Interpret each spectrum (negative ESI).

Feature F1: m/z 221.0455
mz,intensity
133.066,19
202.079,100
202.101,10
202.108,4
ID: Tentative composition C11H9O5-. Some main peaks are unassigned, so the spectrum may be mixed. Eluted at 13.8 min. Energy setting: 25.

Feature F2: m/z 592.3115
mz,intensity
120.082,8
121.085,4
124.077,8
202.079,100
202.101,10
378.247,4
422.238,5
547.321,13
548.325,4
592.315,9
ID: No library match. No confident formula. Eluted at 14.0 min. Energy setting: 25.

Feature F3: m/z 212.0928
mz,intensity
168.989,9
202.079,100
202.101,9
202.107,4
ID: Tentative composition C10H14NO4-. Some main peaks are unassigned, so the spectrum may be mixed. Eluted at 14.0 min. Energy setting: 25.

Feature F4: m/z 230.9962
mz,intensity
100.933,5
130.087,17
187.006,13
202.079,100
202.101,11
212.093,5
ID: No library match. No confident formula. Neutral losses: CO2 to 187.006. Eluted at 14.0 min. Energy setting: 25.

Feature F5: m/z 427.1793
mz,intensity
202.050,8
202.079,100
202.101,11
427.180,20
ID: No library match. Tentative formulas, best first: C20H26F3N4OS-, score 0.24. Eluted at 14.2 min. Energy setting: 25.

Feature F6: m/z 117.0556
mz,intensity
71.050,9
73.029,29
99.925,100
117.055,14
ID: Tentative composition C5H9O3-. The call may need more than this one scan. The spectrum may be mixed. Eluted at 14.2 min. Energy setting: 25.

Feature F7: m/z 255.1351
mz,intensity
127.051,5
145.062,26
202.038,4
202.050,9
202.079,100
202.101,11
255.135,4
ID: Tentative composition C12H19N2O4-. The call may need more than this one scan. Some main peaks are unassigned, so the spectrum may be mixed. Eluted at 14.4 min. Energy setting: 25.

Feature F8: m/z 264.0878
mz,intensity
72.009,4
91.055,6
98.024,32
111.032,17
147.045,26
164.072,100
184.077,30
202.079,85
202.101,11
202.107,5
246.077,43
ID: Fragment formulas: 246.077 C13H12NO4-, 184.077 C12H10NO-, 164.072 C9H10NO2-, 98.024 C4H4NO2-. [M-H]- of C13H15NO5; best candidate, uncertain: N-succinyl-phenylalanine, O=C(O)CCC(=O)NC(Cc1ccccc1)C(=O)O. Eluted at 14.4 min. Energy setting: 25.
Chance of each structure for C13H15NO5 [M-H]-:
N-succinyl-phenylalanine, O=C(O)CCC(=O)NC(Cc1ccccc1)C(=O)O 0.51
not listed 0.49

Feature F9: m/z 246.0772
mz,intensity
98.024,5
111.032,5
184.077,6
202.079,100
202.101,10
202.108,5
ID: Composition C13H12NO4-; not identified further. This ion alone may not settle the call. Some main peaks are unassigned, so the spectrum may be mixed. Eluted at 14.4 min. Energy setting: 25.

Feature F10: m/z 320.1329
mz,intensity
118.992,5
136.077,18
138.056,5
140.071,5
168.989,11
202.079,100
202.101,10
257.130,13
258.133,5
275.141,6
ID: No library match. Tentative formulas, best first: C17H22NO3S-, score 0.17. Eluted at 14.5 min. Energy setting: 25.

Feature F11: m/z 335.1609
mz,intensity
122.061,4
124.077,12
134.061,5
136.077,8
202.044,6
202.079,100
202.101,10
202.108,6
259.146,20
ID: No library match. Tentative formulas, best first: C17H23N2O5-, score 0.71. The first would be C17H24N2O5 as [M-H]-. If C17H23N2O5-: fragment formulas: 259.146 C15H19N2O2-, 124.077 C7H10NO-. Eluted at 14.5 min. Energy setting: 25.

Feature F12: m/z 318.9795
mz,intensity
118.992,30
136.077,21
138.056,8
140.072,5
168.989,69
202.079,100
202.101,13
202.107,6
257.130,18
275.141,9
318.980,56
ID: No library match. No confident formula. Eluted at 14.5 min. Energy setting: 25.

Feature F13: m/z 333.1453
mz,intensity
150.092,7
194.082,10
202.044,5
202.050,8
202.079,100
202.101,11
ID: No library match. Tentative formulas, best first: C17H21N2O5-, score 0.83. The first would be C17H22N2O5 as [M-H]-. If C17H21N2O5-: peaks explained: 202.050 C11H8NO3-, 194.082 C10H12NO3-. Eluted at 14.5 min. Energy setting: 25.

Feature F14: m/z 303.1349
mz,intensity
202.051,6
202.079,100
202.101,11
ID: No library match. Tentative formulas, best first: C16H19N2O4-, score 0.64. The first would be C16H20N2O4 as [M-H]-. Eluted at 14.5 min. Energy setting: 25.

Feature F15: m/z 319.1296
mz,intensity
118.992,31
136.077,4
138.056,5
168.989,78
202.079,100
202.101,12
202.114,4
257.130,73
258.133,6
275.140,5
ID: Tentative composition C16H19N2O5-. The call may need more than this one scan. The spectrum may be mixed. Eluted at 14.8 min. Energy setting: 25.

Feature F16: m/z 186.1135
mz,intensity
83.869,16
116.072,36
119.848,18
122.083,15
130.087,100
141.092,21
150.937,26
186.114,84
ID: Fragments: 130.087 C6H12NO2-, 116.072 C5H10NO2-. Ion C9H16NO3-, likely [M-H]- of C9H17NO3; structure open. Eluted at 14.8 min. Energy setting: 25.

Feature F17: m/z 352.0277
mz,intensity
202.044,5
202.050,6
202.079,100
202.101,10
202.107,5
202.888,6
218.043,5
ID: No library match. Tentative formulas, best first: C18H10NO5S-, score 0.12. Eluted at 14.8 min. Energy setting: 25.

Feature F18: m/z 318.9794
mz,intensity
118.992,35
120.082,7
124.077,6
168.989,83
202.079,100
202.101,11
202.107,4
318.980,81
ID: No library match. No confident formula. Eluted at 15.2 min. Energy setting: 25.

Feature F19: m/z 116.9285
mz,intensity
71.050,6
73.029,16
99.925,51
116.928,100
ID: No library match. No confident formula. Eluted at 15.6 min. Energy setting: 25.

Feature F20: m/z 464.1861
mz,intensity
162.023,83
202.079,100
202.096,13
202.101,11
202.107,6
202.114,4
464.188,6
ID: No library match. Tentative formulas, best first: C22H30N3O6S-, score 0.84. The first would be C22H31N3O6S as [M-H]-. Eluted at 15.6 min. Energy setting: 25.

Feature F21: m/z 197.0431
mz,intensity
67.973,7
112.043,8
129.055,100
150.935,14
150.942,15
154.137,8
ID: Ion C7H10NaO5-, likely [M-H+HCOONa]- of C6H10O3; structure open. This ion alone may not settle the call. Eluted at 15.9 min. Energy setting: 25.

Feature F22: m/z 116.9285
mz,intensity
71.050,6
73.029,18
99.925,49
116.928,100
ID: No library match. No confident formula. Eluted at 16.0 min. Energy setting: 25.

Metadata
Species: Homo sapiens
MS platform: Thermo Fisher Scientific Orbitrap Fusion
Material: infant stool
Extract: methanol
Clinical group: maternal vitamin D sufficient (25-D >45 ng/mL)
Sample metadata: chromatography: Reversed phase; Phenomenex Luna C18 (100 mm x 1 mm, 3-micron, 100 angstrom Pore); vitamin d status: High; sample source: Infant Stool MS Ionization
Project: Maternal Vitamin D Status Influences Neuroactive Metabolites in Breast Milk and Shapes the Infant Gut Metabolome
